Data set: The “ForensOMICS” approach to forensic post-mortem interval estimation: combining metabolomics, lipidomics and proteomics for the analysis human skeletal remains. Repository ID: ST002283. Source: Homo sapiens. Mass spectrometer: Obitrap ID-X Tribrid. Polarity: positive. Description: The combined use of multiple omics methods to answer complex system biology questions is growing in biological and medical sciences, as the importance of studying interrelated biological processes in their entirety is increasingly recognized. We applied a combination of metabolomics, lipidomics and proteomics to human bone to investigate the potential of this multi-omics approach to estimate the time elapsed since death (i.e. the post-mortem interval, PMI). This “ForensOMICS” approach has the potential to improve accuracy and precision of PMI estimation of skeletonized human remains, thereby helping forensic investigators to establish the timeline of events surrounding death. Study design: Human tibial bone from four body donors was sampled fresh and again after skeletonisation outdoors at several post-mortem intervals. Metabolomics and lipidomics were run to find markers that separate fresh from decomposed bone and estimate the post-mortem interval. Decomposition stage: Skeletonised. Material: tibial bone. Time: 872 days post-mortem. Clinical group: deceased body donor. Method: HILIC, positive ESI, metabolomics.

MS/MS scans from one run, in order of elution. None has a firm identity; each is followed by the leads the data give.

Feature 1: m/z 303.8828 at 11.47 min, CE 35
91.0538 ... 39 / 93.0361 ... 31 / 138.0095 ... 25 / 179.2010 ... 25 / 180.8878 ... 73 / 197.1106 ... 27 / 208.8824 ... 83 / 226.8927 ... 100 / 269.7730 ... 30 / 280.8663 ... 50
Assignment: Likely inorganic or metal-containing ion. The spectrum may be mixed.

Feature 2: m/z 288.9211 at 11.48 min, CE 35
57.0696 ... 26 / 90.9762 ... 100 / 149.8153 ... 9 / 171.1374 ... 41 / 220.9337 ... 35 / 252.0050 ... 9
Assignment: No confident formula. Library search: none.

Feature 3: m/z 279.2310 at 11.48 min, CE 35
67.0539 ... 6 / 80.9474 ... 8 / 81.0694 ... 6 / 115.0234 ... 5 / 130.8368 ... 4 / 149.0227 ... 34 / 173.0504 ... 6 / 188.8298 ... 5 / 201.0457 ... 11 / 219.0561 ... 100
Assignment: Composition C18H31O2+; not identified further. Another ion of the same compound would help confirm this. The spectrum may be mixed.

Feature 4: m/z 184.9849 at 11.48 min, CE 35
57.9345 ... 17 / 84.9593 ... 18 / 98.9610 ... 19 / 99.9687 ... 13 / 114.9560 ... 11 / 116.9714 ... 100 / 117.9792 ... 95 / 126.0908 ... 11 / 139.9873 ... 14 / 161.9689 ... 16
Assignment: Likely inorganic or metal-containing ion.

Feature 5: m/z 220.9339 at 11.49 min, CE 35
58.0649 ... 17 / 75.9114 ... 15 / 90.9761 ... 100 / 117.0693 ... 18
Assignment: Likely inorganic or metal-containing ion.

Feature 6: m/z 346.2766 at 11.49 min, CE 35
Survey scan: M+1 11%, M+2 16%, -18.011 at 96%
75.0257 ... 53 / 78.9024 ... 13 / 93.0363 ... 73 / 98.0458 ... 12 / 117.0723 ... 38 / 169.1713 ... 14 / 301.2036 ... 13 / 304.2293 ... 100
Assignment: Ion formula probably C19H40NO2S+. A better scan would help confirm this.
Assigned peaks: m/z 75.0257 C3H7S+; m/z 93.0363 C3H9OS+; m/z 117.0723 C6H13S+; m/z 304.2293 C16H34NO2S+ (loss of C3H6)

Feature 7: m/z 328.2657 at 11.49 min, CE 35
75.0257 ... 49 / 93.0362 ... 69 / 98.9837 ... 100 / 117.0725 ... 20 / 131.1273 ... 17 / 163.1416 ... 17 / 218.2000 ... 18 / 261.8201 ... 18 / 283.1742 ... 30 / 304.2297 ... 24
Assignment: Ion formula probably C19H38NOS+. Another ion of the same compound would help confirm this. Much of the strong signal is not assigned to this ion. The spectrum may be mixed.

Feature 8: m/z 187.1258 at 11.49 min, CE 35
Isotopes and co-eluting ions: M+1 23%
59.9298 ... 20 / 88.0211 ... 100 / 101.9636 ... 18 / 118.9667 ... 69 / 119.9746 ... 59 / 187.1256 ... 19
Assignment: Composition C9H19N2S+; not identified further. A better scan would help confirm this. Much of the strong signal is not assigned to this ion.
